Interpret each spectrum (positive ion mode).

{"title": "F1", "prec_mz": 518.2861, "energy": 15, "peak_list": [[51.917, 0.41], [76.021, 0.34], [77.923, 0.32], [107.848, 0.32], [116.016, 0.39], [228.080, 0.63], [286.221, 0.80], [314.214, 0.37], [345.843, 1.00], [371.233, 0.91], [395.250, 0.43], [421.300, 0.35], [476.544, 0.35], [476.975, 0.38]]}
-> Tentative composition C24H44N3O7S+. A better scan would help confirm this. RT 10.5 min.

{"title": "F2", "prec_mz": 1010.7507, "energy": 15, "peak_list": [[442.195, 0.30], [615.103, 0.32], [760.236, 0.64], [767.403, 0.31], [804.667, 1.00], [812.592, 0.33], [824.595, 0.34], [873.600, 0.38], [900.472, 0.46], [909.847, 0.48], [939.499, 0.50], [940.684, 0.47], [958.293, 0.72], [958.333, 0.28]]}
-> No annotation. The spectrum may be mixed. RT 10.1 min.

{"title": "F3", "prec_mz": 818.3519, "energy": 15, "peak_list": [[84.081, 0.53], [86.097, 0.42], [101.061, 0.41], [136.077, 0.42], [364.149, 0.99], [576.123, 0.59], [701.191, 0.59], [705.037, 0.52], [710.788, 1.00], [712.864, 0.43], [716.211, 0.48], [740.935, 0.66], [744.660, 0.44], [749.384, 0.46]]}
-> Unassigned. The spectrum may be mixed. RT 10.1 min.

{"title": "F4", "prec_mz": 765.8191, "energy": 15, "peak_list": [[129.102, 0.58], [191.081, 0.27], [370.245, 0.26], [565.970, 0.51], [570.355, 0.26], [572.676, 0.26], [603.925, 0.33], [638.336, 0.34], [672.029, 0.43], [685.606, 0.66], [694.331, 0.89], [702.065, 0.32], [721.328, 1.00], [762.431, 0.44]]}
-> Unknown. The spectrum may be mixed. RT 10.0 min.

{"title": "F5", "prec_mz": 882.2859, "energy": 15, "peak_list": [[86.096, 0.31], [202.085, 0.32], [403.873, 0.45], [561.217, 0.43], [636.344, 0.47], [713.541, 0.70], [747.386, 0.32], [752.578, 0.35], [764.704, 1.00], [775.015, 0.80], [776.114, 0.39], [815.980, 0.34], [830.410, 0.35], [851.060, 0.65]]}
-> Unknown. The spectrum may be mixed. RT 10.2 min.

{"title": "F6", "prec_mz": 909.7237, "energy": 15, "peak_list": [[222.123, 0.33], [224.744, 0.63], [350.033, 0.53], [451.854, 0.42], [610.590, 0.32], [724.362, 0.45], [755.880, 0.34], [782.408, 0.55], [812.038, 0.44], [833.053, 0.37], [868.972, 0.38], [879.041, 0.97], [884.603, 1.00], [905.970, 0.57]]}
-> No confident match or formula. The spectrum may be mixed. RT 10.2 min.

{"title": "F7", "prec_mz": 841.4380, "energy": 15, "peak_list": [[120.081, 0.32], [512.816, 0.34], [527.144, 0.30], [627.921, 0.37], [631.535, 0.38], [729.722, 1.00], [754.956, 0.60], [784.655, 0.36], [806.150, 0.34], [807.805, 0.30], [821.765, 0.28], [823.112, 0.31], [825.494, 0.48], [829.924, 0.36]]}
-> Not annotated. The spectrum may be mixed. RT 9.8 min.

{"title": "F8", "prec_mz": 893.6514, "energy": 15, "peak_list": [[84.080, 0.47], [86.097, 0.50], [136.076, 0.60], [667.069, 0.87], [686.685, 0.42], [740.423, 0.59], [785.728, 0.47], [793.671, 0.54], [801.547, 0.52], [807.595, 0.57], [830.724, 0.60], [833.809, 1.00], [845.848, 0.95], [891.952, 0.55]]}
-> Not annotated. The spectrum may be mixed. RT 10.0 min.

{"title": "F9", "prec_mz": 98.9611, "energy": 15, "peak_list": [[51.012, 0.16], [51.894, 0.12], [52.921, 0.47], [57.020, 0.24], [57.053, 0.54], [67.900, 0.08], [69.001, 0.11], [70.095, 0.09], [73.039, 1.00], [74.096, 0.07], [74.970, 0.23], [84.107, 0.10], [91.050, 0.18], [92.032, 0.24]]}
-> Unassigned. The spectrum may be mixed. RT 10.5 min.

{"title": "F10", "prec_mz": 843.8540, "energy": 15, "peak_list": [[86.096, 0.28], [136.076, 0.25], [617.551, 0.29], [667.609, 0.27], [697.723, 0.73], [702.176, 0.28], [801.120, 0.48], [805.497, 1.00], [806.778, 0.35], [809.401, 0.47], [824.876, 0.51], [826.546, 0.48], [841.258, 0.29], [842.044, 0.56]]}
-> No confident match or formula. The spectrum may be mixed. RT 9.8 min.

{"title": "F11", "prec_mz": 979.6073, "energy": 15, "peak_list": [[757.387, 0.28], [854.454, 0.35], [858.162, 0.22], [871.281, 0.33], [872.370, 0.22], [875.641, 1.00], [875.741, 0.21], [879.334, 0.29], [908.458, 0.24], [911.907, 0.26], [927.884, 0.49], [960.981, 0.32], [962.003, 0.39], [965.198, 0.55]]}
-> Not annotated. The spectrum may be mixed. RT 9.5 min.

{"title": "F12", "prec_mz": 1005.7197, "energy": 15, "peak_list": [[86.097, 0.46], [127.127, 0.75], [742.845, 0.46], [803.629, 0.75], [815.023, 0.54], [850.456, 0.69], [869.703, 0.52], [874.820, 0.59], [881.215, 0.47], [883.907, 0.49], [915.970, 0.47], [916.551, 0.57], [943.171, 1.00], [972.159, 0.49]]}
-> No confident match or formula. The spectrum may be mixed. RT 10.0 min.

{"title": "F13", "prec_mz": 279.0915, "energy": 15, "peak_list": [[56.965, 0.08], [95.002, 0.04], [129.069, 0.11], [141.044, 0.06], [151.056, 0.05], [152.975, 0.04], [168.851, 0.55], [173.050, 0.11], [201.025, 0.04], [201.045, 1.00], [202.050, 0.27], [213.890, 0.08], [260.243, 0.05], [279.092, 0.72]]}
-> [M+H]+ of C18H15OP; best candidate, uncertain: Triphenylphosphine oxide, O=P(c1ccccc1)(c1ccccc1)c1ccccc1. Likely class: Benzene and substituted derivatives. Estimated probability 0.61. RT 10.4 min.
Peaks:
m/z 201.045 C12H10OP+
m/z 279.092 precursor
Candidates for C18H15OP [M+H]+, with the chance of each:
61% Triphenylphosphine oxide, O=P(c1ccccc1)(c1ccccc1)c1ccccc1
39% not listed

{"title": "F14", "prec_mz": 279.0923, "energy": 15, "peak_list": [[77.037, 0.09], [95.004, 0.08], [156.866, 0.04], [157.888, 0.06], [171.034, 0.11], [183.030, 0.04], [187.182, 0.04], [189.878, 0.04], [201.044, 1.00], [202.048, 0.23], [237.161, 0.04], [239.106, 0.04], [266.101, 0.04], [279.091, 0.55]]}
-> [M+H]+ of C18H15OP, probably Triphenylphosphine oxide, O=P(c1ccccc1)(c1ccccc1)c1ccccc1. Likely class: Benzene and substituted derivatives. Estimated probability 0.71. RT 10.3 min.
Peaks:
m/z 201.044 C12H10OP+
m/z 279.091 precursor
Candidates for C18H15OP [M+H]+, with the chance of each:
71% Triphenylphosphine oxide, O=P(c1ccccc1)(c1ccccc1)c1ccccc1
29% not listed

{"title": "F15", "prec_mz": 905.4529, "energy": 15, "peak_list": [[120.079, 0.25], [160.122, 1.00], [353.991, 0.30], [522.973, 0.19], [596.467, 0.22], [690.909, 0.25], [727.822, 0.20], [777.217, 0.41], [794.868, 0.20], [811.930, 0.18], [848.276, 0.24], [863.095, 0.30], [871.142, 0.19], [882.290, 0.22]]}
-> Not annotated. The spectrum may be mixed. RT 10.0 min.

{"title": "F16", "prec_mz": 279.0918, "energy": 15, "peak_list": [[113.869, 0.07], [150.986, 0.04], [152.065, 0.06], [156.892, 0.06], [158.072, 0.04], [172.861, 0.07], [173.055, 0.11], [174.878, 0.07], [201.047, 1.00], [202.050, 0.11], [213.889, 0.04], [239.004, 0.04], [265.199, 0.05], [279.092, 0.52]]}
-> [M+H]+ of C18H15OP; best candidate, uncertain: Triphenylphosphine oxide, O=P(c1ccccc1)(c1ccccc1)c1ccccc1. Likely class: Benzene and substituted derivatives. Estimated probability 0.61. RT 10.5 min.
Peaks:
m/z 201.047 C12H10OP+
m/z 279.092 precursor
Candidates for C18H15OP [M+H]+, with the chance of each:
61% Triphenylphosphine oxide, O=P(c1ccccc1)(c1ccccc1)c1ccccc1
39% not listed

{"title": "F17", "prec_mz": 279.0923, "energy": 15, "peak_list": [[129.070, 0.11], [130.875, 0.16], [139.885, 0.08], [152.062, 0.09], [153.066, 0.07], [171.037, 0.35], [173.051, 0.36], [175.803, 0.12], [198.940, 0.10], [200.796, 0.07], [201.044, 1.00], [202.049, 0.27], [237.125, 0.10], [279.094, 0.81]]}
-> [M+H]+ of C18H15OP; best candidate, uncertain: Triphenylphosphine oxide, O=P(c1ccccc1)(c1ccccc1)c1ccccc1. Likely class: Benzene and substituted derivatives. Estimated probability 0.61. RT 10.3 min.
Peaks:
m/z 201.044 C12H10OP+
m/z 279.094 precursor
Candidates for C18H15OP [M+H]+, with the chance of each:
61% Triphenylphosphine oxide, O=P(c1ccccc1)(c1ccccc1)c1ccccc1
39% not listed

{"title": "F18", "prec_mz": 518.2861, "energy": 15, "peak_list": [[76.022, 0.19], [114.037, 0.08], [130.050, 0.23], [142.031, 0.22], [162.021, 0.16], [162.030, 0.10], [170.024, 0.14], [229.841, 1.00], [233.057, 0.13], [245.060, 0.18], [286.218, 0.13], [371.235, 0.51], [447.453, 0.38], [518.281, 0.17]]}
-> C24H44N3O7S+; most likely C24H43N3O7S as [M+H]+. No structure assigned. A better scan would help confirm this. Estimated probability 0.70. RT 10.5 min.
Peaks:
m/z 76.022 C2H6NS+
m/z 114.037 C5H8NS+
m/z 130.050 C5H8NO3+
m/z 142.031 C6H8NOS+
m/z 162.021 C5H8NO3S+
m/z 162.030 C7H4N3O2+
Candidates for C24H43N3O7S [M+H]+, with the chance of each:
27% CCCCCCCCCCCCCC(=O)NC(CCC(=O)NC(CS)C(=O)NCC(=O)O)C(=O)O
73% not listed

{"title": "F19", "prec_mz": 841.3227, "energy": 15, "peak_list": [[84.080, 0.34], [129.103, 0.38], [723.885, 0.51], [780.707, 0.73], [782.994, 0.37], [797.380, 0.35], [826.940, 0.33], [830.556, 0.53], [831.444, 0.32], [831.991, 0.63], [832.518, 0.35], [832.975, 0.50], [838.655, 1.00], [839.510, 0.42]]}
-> Unassigned. The spectrum may be mixed. RT 9.5 min.

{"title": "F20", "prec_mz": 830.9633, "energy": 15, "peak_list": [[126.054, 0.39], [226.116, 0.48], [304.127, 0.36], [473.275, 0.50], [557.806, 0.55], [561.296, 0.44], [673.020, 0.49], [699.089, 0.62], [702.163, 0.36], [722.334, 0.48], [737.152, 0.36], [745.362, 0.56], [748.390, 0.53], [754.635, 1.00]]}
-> No annotation. The spectrum may be mixed. RT 10.1 min.

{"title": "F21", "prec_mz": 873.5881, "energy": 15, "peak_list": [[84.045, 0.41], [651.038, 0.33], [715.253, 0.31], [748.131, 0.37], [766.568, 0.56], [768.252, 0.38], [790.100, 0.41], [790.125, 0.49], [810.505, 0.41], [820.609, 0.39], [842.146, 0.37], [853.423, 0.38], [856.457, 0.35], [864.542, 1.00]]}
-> No confident match or formula. The spectrum may be mixed. RT 9.6 min.

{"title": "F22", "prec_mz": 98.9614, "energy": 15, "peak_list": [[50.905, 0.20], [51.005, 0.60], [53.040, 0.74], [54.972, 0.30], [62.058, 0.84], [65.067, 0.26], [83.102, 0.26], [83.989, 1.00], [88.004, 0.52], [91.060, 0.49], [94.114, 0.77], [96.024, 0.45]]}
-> Neutral losses: CO2 to 54.972. RT 10.4 min.

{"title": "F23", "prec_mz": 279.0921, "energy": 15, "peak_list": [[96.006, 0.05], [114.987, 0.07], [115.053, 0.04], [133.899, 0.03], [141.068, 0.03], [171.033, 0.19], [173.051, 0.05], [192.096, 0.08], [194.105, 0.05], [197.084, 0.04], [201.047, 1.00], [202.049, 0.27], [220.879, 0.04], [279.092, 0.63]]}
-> [M+H]+ of C18H15OP; best candidate, uncertain: Triphenylphosphine oxide, O=P(c1ccccc1)(c1ccccc1)c1ccccc1. Likely class: Benzene and substituted derivatives. A better scan would help confirm this. Estimated probability 0.58. RT 10.5 min.
Peaks:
m/z 201.047 C12H10OP+
m/z 279.092 precursor
Candidates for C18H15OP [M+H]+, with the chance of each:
58% Triphenylphosphine oxide, O=P(c1ccccc1)(c1ccccc1)c1ccccc1
42% not listed

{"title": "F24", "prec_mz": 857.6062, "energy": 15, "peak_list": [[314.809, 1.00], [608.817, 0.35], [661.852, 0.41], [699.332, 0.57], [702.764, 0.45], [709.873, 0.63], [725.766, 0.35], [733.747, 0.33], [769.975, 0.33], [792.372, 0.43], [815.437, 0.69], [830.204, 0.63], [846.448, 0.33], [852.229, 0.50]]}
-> No confident match or formula. The spectrum may be mixed. RT 10.2 min.

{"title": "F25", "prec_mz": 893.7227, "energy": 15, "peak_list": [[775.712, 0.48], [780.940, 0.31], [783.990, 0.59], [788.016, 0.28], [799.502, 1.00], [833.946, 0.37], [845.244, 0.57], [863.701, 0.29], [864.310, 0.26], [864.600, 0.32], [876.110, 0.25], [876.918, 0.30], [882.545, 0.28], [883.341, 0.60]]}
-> No annotation. The spectrum may be mixed. RT 9.9 min.

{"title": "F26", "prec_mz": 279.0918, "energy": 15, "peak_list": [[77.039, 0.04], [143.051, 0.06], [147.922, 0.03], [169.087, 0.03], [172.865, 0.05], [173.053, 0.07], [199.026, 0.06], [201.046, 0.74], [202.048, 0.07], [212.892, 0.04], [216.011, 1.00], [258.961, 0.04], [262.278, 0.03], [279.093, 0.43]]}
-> The ion is C18H16OP+. RT 10.5 min.

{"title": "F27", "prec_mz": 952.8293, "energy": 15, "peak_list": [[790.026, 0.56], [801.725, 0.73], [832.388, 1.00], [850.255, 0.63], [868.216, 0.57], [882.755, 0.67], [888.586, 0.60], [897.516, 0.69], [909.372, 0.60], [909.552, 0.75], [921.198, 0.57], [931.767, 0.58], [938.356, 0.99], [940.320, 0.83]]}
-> Tentative composition C61H110NO6+. Some main peaks are unassigned, so the spectrum may be mixed. The spectrum may be mixed. RT 9.9 min.

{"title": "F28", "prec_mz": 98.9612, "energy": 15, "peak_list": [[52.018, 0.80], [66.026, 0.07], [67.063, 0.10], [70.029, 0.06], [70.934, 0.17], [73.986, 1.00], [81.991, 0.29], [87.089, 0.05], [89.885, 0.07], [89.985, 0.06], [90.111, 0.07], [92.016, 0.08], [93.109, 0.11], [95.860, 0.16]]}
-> Not annotated. The spectrum may be mixed. RT 10.3 min.

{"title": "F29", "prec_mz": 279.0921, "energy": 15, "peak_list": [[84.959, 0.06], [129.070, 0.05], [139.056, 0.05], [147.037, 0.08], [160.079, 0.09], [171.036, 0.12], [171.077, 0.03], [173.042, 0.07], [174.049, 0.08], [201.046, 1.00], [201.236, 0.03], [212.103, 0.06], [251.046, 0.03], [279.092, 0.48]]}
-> [M+H]+ of C18H15OP, probably Triphenylphosphine oxide, O=P(c1ccccc1)(c1ccccc1)c1ccccc1. Likely class: Benzene and substituted derivatives. Estimated probability 0.71. RT 10.5 min.
Peaks:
m/z 201.046 C12H10OP+
m/z 279.092 precursor
Candidates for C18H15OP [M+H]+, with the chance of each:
71% Triphenylphosphine oxide, O=P(c1ccccc1)(c1ccccc1)c1ccccc1
29% not listed

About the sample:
Mass spectrometer: Waters SYNAPT G2-S
